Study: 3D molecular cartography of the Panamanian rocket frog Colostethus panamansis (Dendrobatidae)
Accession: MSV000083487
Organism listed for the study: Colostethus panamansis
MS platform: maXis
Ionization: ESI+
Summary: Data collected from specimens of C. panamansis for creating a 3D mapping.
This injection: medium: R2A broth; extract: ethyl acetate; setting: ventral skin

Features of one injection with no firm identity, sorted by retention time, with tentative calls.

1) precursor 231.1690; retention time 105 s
97.087,3
98.072,3
102.093,5 <C5H12NO+>
107.056,3
110.065,3
110.093,3
112.035,3
112.084,3
116.069,9
118.086,3 <C5H12NO2+>
124.081,3
126.057,3
126.089,19
127.095,5
128.107,4 <C7H14NO+>
128.136,4
129.102,9 <C6H13N2O+>
130.085,40 <C6H12NO2+>
131.088,4
144.134,5
147.058,3
154.083,4
168.117,3
169.111,4
170.081,4
172.099,4
178.074,5
179.054,3
187.182,4 <C10H23N2O+ (CO2 lost)>
189.134,3
189.160,14 <C9H21N2O2+ (C2H2O lost)>
190.158,3
199.120,5
204.059,2
210.110,4
231.169,100 <precursor>
ID: Ion formula probably C11H23N2O3+. (p = 0.57)

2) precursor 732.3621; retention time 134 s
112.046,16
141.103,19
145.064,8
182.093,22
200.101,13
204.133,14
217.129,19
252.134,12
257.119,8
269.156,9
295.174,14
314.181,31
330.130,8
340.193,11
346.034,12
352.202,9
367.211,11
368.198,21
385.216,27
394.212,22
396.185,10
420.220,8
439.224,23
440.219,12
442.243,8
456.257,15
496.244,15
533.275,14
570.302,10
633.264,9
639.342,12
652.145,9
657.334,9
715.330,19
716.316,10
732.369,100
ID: Precursor loses NH3 to 715.330, C2H5NO2 to 657.334.

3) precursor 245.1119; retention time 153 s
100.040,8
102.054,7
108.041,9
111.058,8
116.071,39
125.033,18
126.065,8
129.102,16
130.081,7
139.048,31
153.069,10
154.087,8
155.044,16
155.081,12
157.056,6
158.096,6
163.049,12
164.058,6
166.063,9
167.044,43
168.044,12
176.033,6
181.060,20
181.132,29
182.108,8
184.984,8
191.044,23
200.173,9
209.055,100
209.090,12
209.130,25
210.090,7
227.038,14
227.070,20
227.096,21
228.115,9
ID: Precursor loses 2 H2O to 209.090, C5H7NO3 to 116.071. Fragments with one fitting formula: 116.071 C5H10NO2+, 102.054 C4H8NO2+.

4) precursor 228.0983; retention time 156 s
97.078,2
99.058,5
109.039,3
112.070,4
113.074,5
114.082,4
121.060,3
122.058,3
123.053,6
125.071,4 <C6H9N2O+>
141.065,100 <C6H9N2O2+ (C3H5NO2 lost)>
142.068,8
151.049,2
166.945,6
167.080,11 <C8H11N2O2+ (CH3NO2 lost)>
168.142,3
169.059,14 <C7H9N2O3+ (C2H5NO lost)>
169.098,10 <C8H13N2O2+ (CHNO2 lost)>
170.061,4
173.065,2
182.098,3
183.120,3
184.957,3
194.100,3
194.939,5
196.061,3
204.948,5
208.075,3
211.071,40 <C9H11N2O4+ (NH3 lost)>
212.957,7
220.156,4
ID: Likely formula C9H13N3O4 ([M+H]+, ion C9H14N3O4+). (p = 0.74)

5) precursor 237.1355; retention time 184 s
96.064,4
107.054,4
108.054,3
110.071,100 <C5H8N3+>
111.074,7
112.017,5
124.040,3
136.047,4
136.920,4
139.080,5
140.069,5
149.068,4
153.954,4
154.049,4
156.092,4
162.106,6
164.118,27 <C9H14N3+ (C2H3NO2 lost)>
166.068,5
173.116,3
174.007,6
176.113,4
191.122,4
192.041,4
192.109,7
205.030,5
209.133,5
210.136,4
210.930,4
215.108,6
218.065,3
218.144,5
219.121,7
220.113,7
221.101,5 <C10H13N4O2+ (CH4 lost)>
235.120,5
237.134,12 <precursor>
ID: Likely formula C11H16N4O2 ([M+H]+, ion C11H17N4O2+). (p = 0.80)

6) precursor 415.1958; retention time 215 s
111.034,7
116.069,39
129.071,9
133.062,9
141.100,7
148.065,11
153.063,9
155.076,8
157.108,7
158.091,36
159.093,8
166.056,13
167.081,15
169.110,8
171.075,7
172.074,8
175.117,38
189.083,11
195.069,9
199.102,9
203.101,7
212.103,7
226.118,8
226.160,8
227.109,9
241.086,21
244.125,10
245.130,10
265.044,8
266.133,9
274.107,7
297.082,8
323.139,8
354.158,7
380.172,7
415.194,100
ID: Fragments with one fitting formula: 116.069 C5H10NO2+.

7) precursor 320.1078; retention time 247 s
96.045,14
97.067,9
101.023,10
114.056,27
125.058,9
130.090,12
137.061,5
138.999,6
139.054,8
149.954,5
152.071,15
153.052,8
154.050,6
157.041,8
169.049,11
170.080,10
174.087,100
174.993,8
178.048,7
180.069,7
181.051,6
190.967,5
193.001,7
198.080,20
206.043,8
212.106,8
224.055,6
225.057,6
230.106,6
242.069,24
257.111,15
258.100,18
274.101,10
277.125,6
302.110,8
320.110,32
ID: Precursor loses CH2O2 to 274.101. Fragments with one fitting formula: 114.056 C5H8NO2+, 97.067 C6H9O+.

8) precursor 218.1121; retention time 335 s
96.045,11 <C5H6NO+>
113.070,100 <C5H9N2O+>
114.055,28 <C5H8NO2+>
114.073,8
116.074,6
132.066,6 <C5H10NO3+ (*CC(NC(C)=O)C(=O)O)>
154.945,5
158.077,5
158.985,5
159.078,55 <C6H11N2O3+ (*C(CCCNC(N)=O)C(=O)O)>
160.061,7 <C6H10NO4+ (C2H6N2 lost)>
170.960,5
171.022,5
172.954,13
190.964,16
201.027,10
ID: Likely Acetylcitrulline, CC(=O)NC(CCCNC(N)=O)C(=O)O (C8H15N3O4, [M+H]+). Class: Carboxylic acids and derivatives. (p = 0.71).
Chance of each structure for C8H15N3O4 [M+H]+: Acetylcitrulline, CC(=O)NC(CCCNC(N)=O)C(=O)O: 0.71; not listed: 0.29
